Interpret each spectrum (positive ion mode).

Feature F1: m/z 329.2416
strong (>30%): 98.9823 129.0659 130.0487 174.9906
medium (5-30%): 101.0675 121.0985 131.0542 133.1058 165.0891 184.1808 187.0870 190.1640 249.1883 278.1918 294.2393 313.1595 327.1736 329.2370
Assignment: Ion formula C17H33N2O4+; adduct and structure open. This scan alone may not settle the call. Elutes at 307 s.

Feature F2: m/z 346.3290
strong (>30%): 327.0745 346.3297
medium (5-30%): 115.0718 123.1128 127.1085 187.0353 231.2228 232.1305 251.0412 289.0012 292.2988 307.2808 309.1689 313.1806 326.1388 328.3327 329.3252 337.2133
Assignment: Tentative composition C20H44NO3+. This scan alone may not settle the call. Much of the strong signal is not assigned to this ion. Elutes at 362 s.

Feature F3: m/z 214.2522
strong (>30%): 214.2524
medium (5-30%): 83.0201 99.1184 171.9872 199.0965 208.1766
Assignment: Tentative composition C14H32N+. Elutes at 310 s.

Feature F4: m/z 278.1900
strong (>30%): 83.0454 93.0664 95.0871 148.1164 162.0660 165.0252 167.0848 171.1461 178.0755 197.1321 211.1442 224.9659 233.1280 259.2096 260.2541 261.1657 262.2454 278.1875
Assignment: Tentative composition C20H24N+. This scan alone may not settle the call. Much of the strong signal is not assigned to this ion. Elutes at 297 s.

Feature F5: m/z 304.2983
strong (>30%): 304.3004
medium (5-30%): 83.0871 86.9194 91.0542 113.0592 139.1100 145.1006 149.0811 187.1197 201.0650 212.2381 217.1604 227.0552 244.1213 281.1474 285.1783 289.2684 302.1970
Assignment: Ion formula C21H38N+; adduct and structure open. This scan alone may not settle the call. Much of the strong signal is not assigned to this ion. Elutes at 356 s.

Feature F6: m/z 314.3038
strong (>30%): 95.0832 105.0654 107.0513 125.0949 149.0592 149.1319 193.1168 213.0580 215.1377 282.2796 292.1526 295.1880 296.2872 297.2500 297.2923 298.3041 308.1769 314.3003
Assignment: Ion formula C19H40NO2+; adduct and structure open. This scan alone may not settle the call. Much of the strong signal is not assigned to this ion. Elutes at 359 s.

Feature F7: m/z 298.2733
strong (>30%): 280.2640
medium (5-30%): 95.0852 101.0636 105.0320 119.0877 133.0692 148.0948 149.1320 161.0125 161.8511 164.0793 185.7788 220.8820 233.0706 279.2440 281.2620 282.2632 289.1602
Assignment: Ion formula C18H36NO2+; adduct and structure open. Much of the strong signal is not assigned to this ion. Elutes at 314 s.

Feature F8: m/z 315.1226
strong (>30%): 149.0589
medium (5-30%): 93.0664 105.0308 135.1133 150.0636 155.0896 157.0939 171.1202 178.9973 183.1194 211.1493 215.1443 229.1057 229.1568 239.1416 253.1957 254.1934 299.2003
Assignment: Tentative composition C18H19O5+. Elutes at 342 s.

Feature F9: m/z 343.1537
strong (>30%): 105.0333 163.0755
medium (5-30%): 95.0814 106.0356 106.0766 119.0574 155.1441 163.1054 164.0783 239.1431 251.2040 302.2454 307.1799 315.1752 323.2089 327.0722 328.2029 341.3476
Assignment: [M+H]+ of C20H22O5; a weak lead is Di(propylene glycol) dibenzoate, CC(COCC(C)OC(=O)c1ccccc1)OC(=O)c1ccccc1 or something close to it. Elutes at 365 s.

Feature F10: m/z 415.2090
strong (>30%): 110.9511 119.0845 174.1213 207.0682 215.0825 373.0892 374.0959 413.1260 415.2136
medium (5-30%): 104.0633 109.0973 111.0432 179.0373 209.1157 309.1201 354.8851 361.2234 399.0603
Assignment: Tentative composition C24H31O6+. This scan alone may not settle the call. Much of the strong signal is not assigned to this ion. Elutes at 324 s.

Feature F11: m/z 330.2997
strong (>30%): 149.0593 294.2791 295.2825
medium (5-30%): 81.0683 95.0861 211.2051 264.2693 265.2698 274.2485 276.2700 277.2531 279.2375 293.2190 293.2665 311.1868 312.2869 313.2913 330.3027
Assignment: C19H40NO3+; most likely C19H39NO3 as [M+H]+. No structure assigned. Estimated probability 0.89. Elutes at 315 s.
Peak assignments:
95.0861 C7H11+
211.2051 C14H27O+
264.2693 C18H34N+ (loss of CH6O3)
276.2700 C19H34N+ (loss of 3 H2O)
277.2531 C19H33O+ (loss of 2 H2O + NH3)
294.2791 C19H36NO+ (loss of 2 H2O)
312.2869 C19H38NO2+ (loss of H2O)
330.3027 precursor

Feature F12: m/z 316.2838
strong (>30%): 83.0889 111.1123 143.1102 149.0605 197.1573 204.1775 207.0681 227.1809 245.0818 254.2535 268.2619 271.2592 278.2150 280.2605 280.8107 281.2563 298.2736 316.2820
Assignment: Tentative composition C18H38NO3+. Much of the strong signal is not assigned to this ion. Elutes at 312 s.

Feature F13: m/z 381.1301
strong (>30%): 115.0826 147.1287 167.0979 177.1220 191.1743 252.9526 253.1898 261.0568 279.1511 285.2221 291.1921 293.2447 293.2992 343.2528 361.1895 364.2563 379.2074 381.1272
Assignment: Tentative composition C20H22NaO6+. This ion alone may not settle the call. Much of the strong signal is not assigned to this ion. Elutes at 340 s.

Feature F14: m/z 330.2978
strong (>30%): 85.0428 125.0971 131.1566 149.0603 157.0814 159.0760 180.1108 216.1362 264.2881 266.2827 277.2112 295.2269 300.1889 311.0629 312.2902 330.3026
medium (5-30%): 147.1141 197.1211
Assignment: Tentative composition C19H40NO3+. This scan alone may not settle the call. Much of the strong signal is not assigned to this ion. Elutes at 310 s.

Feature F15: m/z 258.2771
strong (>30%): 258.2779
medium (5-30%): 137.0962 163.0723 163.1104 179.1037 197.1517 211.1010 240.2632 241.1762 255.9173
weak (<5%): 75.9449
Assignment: Ion formula C16H36NO+; adduct and structure open. This scan alone may not settle the call. Elutes at 345 s.

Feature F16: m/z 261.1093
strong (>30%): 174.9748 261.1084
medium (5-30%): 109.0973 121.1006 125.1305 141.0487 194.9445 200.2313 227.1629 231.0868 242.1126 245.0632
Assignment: Ion formula C13H18NaO4+; adduct and structure open. This ion alone may not settle the call. Much of the strong signal is not assigned to this ion. Elutes at 310 s.

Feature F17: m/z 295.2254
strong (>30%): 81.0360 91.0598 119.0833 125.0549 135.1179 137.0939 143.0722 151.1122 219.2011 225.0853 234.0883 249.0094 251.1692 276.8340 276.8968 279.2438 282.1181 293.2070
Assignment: Tentative composition C18H31O3+. This scan alone may not settle the call. Much of the strong signal is not assigned to this ion. Elutes at 318 s.

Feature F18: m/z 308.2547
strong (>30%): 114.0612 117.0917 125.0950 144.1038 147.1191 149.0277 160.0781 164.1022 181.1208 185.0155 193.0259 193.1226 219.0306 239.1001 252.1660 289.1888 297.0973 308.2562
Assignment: Ion formula C17H35NNaO2+; adduct and structure open. This ion alone may not settle the call. Much of the strong signal is not assigned to this ion. Elutes at 322 s.

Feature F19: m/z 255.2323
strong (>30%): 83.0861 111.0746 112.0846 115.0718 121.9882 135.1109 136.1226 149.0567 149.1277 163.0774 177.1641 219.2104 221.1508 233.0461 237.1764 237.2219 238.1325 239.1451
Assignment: Tentative composition C16H31O2+. Much of the strong signal is not assigned to this ion. Elutes at 355 s.

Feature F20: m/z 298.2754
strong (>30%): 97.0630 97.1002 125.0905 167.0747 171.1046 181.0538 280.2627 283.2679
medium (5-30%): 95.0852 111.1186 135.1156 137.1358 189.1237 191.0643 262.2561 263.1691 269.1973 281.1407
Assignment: Tentative composition C18H36NO2+. Much of the strong signal is not assigned to this ion. Elutes at 319 s.

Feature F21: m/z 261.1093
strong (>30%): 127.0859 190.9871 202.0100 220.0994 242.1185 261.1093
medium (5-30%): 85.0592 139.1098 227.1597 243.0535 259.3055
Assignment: Tentative composition C13H18NaO4+. This ion alone may not settle the call. Much of the strong signal is not assigned to this ion. Elutes at 302 s.

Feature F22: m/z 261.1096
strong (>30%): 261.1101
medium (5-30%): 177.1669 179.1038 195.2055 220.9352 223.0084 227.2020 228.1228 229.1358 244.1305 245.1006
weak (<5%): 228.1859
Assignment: Ion formula C13H18NaO4+; adduct and structure open. This ion alone may not settle the call. Elutes at 309 s.

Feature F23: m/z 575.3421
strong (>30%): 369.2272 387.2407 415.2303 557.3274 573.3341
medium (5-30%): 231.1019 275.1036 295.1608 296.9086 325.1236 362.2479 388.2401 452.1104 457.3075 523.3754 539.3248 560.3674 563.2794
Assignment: Ion formula C29H51O11+; adduct and structure open. This scan alone may not settle the call. Much of the strong signal is not assigned to this ion. Elutes at 317 s.

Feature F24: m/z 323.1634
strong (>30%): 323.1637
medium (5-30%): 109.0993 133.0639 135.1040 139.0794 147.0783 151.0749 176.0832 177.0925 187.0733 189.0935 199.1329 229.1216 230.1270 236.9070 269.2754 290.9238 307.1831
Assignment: Ion formula C21H23O3+; adduct and structure open. This scan alone may not settle the call. Elutes at 328 s.

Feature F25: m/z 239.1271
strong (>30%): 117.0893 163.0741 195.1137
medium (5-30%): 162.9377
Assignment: C13H19O4+; most likely C13H18O4 as [M+H]+. No structure assigned. Likely class: Benzene and substituted derivatives. This scan alone may not settle the call. Estimated probability 0.87. Elutes at 298 s.
Peak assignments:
163.0741 C10H11O2+ (loss of C3H8O2)
Structure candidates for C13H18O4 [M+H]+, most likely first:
1-(2-hydroxypropoxy)propan-2-yl benzoate, CC(O)COCC(C)OC(=O)c1ccccc1 29%
3-(3-hydroxypropoxy)propyl benzoate, O=C(OCCCOCCCO)c1ccccc1 10%
2-(2-hydroxypropoxy)propyl benzoate, CC(O)COC(C)COC(=O)c1ccccc1 5%
1-(1-hydroxypropan-2-yloxy)propan-2-yl benzoate, CC(CO)OCC(C)OC(=O)c1ccccc1 5%
2-(1-hydroxypropan-2-yloxy)propyl benzoate, CC(CO)OC(C)COC(=O)c1ccccc1 3%
none of these 48%

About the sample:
Organism: Homo sapiens
Acquired on: maXis
Study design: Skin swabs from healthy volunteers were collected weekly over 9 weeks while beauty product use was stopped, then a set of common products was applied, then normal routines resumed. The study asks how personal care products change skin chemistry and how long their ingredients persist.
Clinical group: healthy
Material: skin swab, Foot
Treatment: personal products resumed
Method: C18 positive ESI, maXis Q-TOF
Time: week 8
Dataset: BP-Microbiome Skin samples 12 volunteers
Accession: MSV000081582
